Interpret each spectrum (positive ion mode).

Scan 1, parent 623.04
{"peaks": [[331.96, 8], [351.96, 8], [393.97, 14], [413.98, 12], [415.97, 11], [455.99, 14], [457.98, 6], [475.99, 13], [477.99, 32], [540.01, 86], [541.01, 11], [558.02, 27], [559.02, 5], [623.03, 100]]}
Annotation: Likely inorganic or metal-containing ion. This scan alone may not settle the call. Estimated probability 0.65. RT = 0.0 min

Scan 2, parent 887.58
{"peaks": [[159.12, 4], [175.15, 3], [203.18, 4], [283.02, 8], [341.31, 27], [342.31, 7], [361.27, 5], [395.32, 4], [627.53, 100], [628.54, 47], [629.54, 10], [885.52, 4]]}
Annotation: C47H84O13P+; most likely C47H83O13P as [M+H]+. No structure assigned. This scan alone may not settle the call. Estimated probability 0.72. RT = 7.1 min

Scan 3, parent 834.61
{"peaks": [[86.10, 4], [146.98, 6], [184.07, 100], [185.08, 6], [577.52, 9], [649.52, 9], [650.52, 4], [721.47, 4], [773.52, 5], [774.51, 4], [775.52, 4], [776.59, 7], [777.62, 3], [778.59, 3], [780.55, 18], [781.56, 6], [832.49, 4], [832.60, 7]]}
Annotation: Best ion formula, uncertain: C48H85NO8P+. This scan alone may not settle the call. Estimated probability 0.53. RT = 7.8 min

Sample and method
Acquired on: maXis
Study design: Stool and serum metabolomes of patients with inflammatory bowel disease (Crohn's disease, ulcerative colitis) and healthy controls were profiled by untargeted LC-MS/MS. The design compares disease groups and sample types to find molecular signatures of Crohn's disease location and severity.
Run type: blank
Dataset: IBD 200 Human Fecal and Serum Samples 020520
